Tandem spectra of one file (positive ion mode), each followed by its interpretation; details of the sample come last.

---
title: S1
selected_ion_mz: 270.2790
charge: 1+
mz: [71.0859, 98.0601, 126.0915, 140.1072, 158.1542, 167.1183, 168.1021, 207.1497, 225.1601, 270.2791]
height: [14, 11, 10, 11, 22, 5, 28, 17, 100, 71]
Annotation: By mass alone: 158.1542 C9H20NO+, 71.0859 C5H11+. It comes off at 14.1 min.

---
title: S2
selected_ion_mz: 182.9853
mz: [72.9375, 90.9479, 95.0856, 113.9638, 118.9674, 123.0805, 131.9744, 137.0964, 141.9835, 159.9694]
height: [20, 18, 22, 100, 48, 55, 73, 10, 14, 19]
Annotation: Reads as inorganic or metal-containing ion. Confidence 0.80. It comes off at 14.1 min.

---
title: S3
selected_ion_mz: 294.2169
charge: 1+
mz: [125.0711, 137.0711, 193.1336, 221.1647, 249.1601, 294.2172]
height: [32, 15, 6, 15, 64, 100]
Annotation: Neutral losses: C2H7N to 249.1601. Tentative formulas, best first: C16H28N3O2+, score 0.47. It comes off at 14.1 min.

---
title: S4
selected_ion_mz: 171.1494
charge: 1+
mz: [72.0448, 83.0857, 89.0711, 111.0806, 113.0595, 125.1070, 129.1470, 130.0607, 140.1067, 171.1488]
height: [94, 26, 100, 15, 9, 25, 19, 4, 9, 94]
annotation: ["C3H6NO+ (loss of C6H13N)", "C6H11+ (loss of C3H8N2O)", "C3H9N2O+ (loss of C6H10)", "C7H11O+ (loss of C2H8N2)", null, "C7H13N2+ (loss of C2H6O)", null, null, "C8H14NO+ (loss of CH5N)", "C9H19N2O+ precursor"]
Annotation: [M+H]+ of C9H18N2O; best candidate, uncertain: 3-Cyclohexyl-1,1-dimethylurea, CN(C)C(=O)NC1CCCCC1. Confidence 0.63. It comes off at 14.1 min.
Structure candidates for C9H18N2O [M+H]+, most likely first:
- 3-Cyclohexyl-1,1-dimethylurea, CN(C)C(=O)NC1CCCCC1: 0.63
- other: 0.37

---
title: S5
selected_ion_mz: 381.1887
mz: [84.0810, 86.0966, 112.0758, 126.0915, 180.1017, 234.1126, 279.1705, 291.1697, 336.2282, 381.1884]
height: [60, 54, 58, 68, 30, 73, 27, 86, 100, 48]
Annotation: By mass alone: 126.0915 C7H12NO+, 86.0966 C5H12N+, 84.0810 C5H10N+. It comes off at 14.2 min.

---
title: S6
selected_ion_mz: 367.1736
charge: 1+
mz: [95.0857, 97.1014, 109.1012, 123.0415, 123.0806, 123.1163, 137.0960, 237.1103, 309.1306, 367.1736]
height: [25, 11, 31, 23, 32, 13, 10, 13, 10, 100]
annotation: ["C7H11+", "C7H13+", "C8H13+", "C5H8NaO2+", "C8H11O+", "C9H15+", "C9H13O+", "C11H18NaO4+", "C14H22NaO6+ (loss of C3H6O)", "C17H28NaO7+ precursor"]
Annotation: Tentative composition C17H28NaO7+. A better scan would help confirm this. Confidence 0.74. It comes off at 14.2 min.

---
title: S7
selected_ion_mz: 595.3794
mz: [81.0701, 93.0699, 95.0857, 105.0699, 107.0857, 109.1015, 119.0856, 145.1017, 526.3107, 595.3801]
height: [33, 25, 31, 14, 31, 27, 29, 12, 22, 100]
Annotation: By mass alone: 145.1017 C11H13+, 119.0856 C9H11+, 109.1015 C8H13+, 107.0857 C8H11+, 105.0699 C8H9+, 95.0857 C7H11+, 93.0699 C7H9+, 81.0701 C6H9+. Tentative formulas, best first: C40H51O4+, score 0.49. It comes off at 14.2 min.

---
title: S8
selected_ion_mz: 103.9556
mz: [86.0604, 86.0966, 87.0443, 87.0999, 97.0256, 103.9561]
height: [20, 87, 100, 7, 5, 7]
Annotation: No annotation. It comes off at 14.3 min.

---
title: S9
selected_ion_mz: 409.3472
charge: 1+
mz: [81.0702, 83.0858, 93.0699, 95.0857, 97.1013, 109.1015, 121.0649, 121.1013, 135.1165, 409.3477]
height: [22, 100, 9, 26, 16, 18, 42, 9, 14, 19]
annotation: ["C6H9+", "C6H11+", "C7H9+", "C7H11+", "C7H13+", "C8H13+", "C8H9O+", "C9H13+", "C10H15+", "C29H45O+ precursor"]
Annotation: [M+H]+ of C29H44O; best candidate, uncertain: CCC(C=CC(C)C1CCC2C3CCC4=CC(=O)C=CC4(C)C3CCC12C)C(C)C. Confidence 0.53. It comes off at 14.3 min.
Structure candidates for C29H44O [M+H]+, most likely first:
- CCC(C=CC(C)C1CCC2C3CCC4=CC(=O)C=CC4(C)C3CCC12C)C(C)C: 0.53
- CCC(C=CC(C)C1CCC2C3CCC4=CC=CC(=O)C4(C)C3CCC12C)C(C)C: 0.07
- CCC(C=CC(C)C1CCC2C3CC(=O)C4=CC=CCC4(C)C3CCC12C)C(C)C: 0.04
- other: 0.36

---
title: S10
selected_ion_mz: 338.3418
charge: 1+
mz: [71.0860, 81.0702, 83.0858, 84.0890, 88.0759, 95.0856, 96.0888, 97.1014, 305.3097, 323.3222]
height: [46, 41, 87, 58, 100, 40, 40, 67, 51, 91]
annotation: ["C5H11+", "C6H9+", "C6H11+", null, "C4H10NO+", "C7H11+", null, "C7H13+", null, null]
Annotation: C22H44NO+; most likely C22H43NO as [M+H]+. No structure assigned. Confidence 0.76. It comes off at 14.3 min.

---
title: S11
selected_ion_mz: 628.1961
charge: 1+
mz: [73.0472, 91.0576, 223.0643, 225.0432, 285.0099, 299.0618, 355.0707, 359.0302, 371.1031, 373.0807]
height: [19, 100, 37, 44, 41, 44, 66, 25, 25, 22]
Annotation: Reads as siloxane background ion. Confidence 0.95. It comes off at 14.4 min.

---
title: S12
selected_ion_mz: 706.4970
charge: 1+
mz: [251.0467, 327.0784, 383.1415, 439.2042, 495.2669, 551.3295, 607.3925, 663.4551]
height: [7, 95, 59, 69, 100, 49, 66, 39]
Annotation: Tentative formulas, best first: C44H69NO4P+, score 0.08. It comes off at 14.5 min.

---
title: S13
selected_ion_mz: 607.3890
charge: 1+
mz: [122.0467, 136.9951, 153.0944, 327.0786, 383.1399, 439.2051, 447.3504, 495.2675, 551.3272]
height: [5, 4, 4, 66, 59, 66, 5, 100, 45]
annotation: [null, null, null, "C18H16O4P+", "C22H24O4P+", "C26H32O4P+", null, "C30H40O4P+", "C34H48O4P+ (loss of C4H8)"]
Annotation: C38H56O4P+; most likely C38H55O4P as [M+H]+. No structure assigned. Confidence 0.84. It comes off at 14.5 min.
Structure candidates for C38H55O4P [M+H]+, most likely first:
- CC(C)(C)c1ccc(OP(=O)(Oc2ccc(C(C)(C)C)cc2C(C)(C)C)Oc2ccc(C(C)(C)C)cc2C(C)(C)C)cc1 (in silico): 0.16
- (2-tert-butylphenyl) bis(2,4-ditert-butylphenyl) phosphate, CC(C)(C)c1ccc(OP(=O)(Oc2ccccc2C(C)(C)C)Oc2ccc(C(C)(C)C)cc2C(C)(C)C)c(C(C)(C)C)c1: 0.04
- other: 0.80

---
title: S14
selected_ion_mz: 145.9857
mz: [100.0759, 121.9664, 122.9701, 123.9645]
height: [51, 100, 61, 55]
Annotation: Reads as inorganic or metal-containing ion. Confidence 0.80. It comes off at 14.5 min.

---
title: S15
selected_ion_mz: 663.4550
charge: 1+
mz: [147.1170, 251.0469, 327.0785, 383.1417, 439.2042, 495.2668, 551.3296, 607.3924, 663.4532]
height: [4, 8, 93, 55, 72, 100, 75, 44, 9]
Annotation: Neutral losses: C4H8 to 607.3924. Tentative formulas, best first: C42H64O4P+, score 0.53. The first would be C42H63O4P as [M+H]+. If C42H64O4P+: peaks explained: 607.3924 C38H56O4P+, 551.3296 C34H48O4P+, 495.2668 C30H40O4P+, 439.2042 C26H32O4P+, 383.1417 C22H24O4P+, 327.0785 C18H16O4P+, 251.0469 C12H12O4P+, 147.1170 C11H15+. It comes off at 14.6 min.

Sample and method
Instrument: Q Exactive
Run type: blank
Method: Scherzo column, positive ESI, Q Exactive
Data set: Tomato Endophyte Positive Mode
Repository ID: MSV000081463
